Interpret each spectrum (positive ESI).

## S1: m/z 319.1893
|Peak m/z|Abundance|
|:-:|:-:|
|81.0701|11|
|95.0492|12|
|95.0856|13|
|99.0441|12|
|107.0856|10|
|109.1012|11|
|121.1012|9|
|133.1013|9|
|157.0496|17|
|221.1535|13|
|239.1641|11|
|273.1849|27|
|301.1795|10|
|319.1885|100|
Mass differences fit H2O to 301.1795, CH2O2 to 273.1849. Fragments with one fitting formula: 157.0496 C7H9O4+, 109.1012 C8H13+, 107.0856 C8H11+, 99.0441 C5H7O2+, 95.0856 C7H11+, 95.0492 C6H7O+, 81.0701 C6H9+. Formula: undetermined. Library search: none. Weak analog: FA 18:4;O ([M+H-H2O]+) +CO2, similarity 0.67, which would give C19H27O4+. Retention time: 8.9 min.

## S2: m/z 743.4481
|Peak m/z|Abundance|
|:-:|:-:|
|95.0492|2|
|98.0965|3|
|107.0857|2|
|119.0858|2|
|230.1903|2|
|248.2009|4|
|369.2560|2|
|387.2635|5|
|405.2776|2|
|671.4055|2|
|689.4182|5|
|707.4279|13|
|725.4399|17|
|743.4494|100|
Mass differences fit 2 H2O to 707.4279. Fragments with one fitting formula: 119.0858 C9H11+, 107.0857 C8H11+, 98.0965 C6H12N+, 95.0492 C6H7O+. Formula: undetermined. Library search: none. Retention time: 8.3 min.

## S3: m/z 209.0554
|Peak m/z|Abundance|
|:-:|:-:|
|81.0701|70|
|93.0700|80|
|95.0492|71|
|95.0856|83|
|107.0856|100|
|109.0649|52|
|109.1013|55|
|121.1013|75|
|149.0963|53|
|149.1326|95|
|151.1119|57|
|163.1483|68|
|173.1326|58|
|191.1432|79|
Fragments with one fitting formula: 109.0649 C7H9O+, 95.0492 C6H7O+. Formula: undetermined. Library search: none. Retention time: 8.5 min.

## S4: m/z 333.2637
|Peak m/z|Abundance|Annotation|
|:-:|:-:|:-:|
|81.0701|73|C6H9+|
|93.0700|28|C7H9+|
|95.0856|70|C7H11+|
|107.0856|29|C8H11+|
|109.1012|53|C8H13+|
|113.0961|33|C7H13O+|
|119.0856|23|C9H11+|
|121.1012|32||
|123.1169|27|C9H15+|
|127.1119|24|C8H15O+|
|133.1012|32||
|135.1168|29|C10H15+ loss of C8H22O5|
|147.1170|23|C11H15+ loss of C7H22O5|
|279.2321|100|C18H31O2+ loss of 3 H2O|
Ion C18H37O5+, likely [M+H]+ of C18H36O5; structure open. Likely class: Fatty Acyls. (p = 0.98). Retention time: 8.9 min.
Structure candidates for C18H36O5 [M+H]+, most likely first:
- 0.09 9,11,12-trihydroxyoctadecanoic acid, CCCCCCC(O)C(O)CC(O)CCCCCCCC(=O)O
- 0.06 10,11,12-trihydroxyoctadecanoic acid, CCCCCCC(O)C(O)C(O)CCCCCCCCC(=O)O
- 0.05 9,10,12-trihydroxyoctadecanoic acid, CCCCCCC(O)CC(O)C(O)CCCCCCCC(=O)O
- 0.80 none of these

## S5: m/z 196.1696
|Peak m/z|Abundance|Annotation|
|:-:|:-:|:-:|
|81.0701|1||
|84.0446|63|C4H6NO+ loss of C8H16|
|95.0856|2||
|113.1326|2||
|113.9638|10||
|131.9744|6||
|136.1205|1||
|140.1072|2||
|196.1696|100|C12H22NO+ (precursor)|
Ion C12H22NO+, likely [M+H]+ of C12H21NO; structure open. (p = 0.72). Retention time: 8.9 min.

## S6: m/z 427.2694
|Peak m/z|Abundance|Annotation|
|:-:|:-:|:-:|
|81.0701|12|C6H9+|
|83.0493|22|C5H7O+|
|93.0699|9|C7H9+|
|95.0856|14|C7H11+|
|109.1013|100|C8H13+|
|113.0234|15|C5H5O3+|
|121.0649|12|C8H9O+|
|121.1012|11||
|123.1169|12|C9H15+|
|151.1119|9|C10H15O+|
|157.0497|15|C7H9O4+|
|177.1275|37|C12H17O+|
|193.1587|25|C13H21O+|
|305.1750|16||
Ion C23H39O7+, likely [M+H]+ of C23H38O7; structure open. (p = 0.85). Retention time: 8.8 min.

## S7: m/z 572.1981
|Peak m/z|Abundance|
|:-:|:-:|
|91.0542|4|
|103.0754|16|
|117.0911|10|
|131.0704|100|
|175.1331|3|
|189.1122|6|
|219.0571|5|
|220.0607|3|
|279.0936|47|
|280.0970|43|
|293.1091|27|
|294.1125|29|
Fragments with one fitting formula: 131.0704 C6H11O3+, 117.0911 C6H13O2+, 103.0754 C5H11O2+. Formula: undetermined. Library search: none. Retention time: 8.5 min.

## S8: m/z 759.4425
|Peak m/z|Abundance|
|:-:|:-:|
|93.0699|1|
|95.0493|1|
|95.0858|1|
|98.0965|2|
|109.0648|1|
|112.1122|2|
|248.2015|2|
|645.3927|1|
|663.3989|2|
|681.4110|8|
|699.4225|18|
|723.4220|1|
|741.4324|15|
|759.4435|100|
Mass differences fit H2O to 741.4324, C2H4O2 to 699.4225. Tentative formulas, best first: C41H63N2O11+, score 0.68. If right, neutral C41H62N2O11, [M+H]+. If C41H63N2O11+: fragments: 741.4324 C41H61N2O10+, 723.4220 C41H59N2O9+, 699.4225 C39H59N2O9+, 681.4110 C39H57N2O8+, 248.2015 C16H26NO+, 112.1122 C7H14N+, 109.0648 C7H9O+, 98.0965 C6H12N+, 95.0858 C7H11+, 95.0493 C6H7O+, 93.0699 C7H9+. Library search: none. Retention time: 8.6 min.

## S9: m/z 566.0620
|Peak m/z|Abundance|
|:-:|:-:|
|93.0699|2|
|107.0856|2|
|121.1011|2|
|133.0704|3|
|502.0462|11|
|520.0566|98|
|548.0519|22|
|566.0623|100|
Mass differences fit H2O to 548.0519, CH2O2 to 520.0566, CH2O2 + H2O to 502.0462. Tentative formulas, best first: C19H20NO19+, score 0.13. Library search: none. Retention time: 9.0 min.

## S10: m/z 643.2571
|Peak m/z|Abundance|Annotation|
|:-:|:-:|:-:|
|93.0699|3|C7H9+|
|95.0491|3|C6H7O+|
|95.0858|4|C7H11+|
|195.0629|32|C8H12NaO4+|
|213.0736|11|C8H14NaO5+|
|281.0998|53|C12H18NaO6+|
|299.1104|12|C12H20NaO7+|
|367.1366|27|C16H24NaO8+|
|385.1471|14|C16H26NaO9+|
|453.1732|17|C20H30NaO10+ loss of C8H14O5|
|471.1822|9||
|539.2092|8|C24H36NaO12+ loss of C4H8O3|
|557.2208|6|C24H38NaO13+ loss of C4H6O2|
|643.2549|100|C28H44NaO15+ (precursor)|
Likely CC(O)CC(=O)OC(C)CC(=O)OC(C)CC(=O)OC(C)CC(=O)OC(C)CC(=O)OC(C)CC(=O)OC(C)CC(=O)O (C28H44O15, [M+Na]+). Likely class: Carboxylic acids and derivatives. (p = 0.77). Retention time: 8.8 min.
Structure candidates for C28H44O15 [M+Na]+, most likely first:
- 0.77 CC(O)CC(=O)OC(C)CC(=O)OC(C)CC(=O)OC(C)CC(=O)OC(C)CC(=O)OC(C)CC(=O)OC(C)CC(=O)O
- 0.23 none of these

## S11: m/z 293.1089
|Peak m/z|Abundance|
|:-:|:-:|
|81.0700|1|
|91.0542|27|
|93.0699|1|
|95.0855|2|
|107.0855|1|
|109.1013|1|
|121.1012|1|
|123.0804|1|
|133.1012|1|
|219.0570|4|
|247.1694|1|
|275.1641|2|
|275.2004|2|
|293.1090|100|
Tentative composition C19H18OP+. Retention time: 8.6 min.

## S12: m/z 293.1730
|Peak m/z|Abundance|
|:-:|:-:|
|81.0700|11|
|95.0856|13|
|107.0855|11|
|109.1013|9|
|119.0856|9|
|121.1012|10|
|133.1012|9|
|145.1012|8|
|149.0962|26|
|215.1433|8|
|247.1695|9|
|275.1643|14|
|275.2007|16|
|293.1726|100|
Fragments with one fitting formula: 149.0962 C10H13O+, 145.1012 C11H13+, 119.0856 C9H11+, 109.1013 C8H13+, 107.0855 C8H11+, 95.0856 C7H11+, 81.0700 C6H9+. Formula: undetermined. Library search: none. Retention time: 8.3 min.

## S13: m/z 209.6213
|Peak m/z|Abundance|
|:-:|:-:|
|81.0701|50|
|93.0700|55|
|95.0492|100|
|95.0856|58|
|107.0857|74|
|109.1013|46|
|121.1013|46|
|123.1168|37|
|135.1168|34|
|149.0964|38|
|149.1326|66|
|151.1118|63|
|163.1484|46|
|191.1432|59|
Formula: undetermined. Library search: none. Retention time: 8.4 min.

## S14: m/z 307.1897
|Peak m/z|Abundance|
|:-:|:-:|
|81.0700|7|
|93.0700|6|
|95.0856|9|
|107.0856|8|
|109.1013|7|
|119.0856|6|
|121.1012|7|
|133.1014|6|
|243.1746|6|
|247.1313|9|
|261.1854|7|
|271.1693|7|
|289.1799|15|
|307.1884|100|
Mass differences fit H2O to 289.1799, 2 H2O to 271.1693, CH2O2 to 261.1854, CH2O2 + H2O to 243.1746. Fragments with one fitting formula: 119.0856 C9H11+, 109.1013 C8H13+, 107.0856 C8H11+, 95.0856 C7H11+, 93.0700 C7H9+, 81.0700 C6H9+. Formula: undetermined. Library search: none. Retention time: 8.3 min.

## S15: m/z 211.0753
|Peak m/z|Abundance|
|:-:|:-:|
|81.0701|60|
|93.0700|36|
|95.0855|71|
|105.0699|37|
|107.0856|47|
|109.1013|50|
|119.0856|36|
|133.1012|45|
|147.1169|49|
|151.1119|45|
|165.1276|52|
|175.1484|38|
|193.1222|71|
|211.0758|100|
Ion C14H11O2+, likely [M+H]+ of C14H10O2; structure open. Retention time: 8.4 min.

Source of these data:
Source given for the study: environmental samples
Acquired on: Q Exactive
Run details: material: aerosol filter extract
Title: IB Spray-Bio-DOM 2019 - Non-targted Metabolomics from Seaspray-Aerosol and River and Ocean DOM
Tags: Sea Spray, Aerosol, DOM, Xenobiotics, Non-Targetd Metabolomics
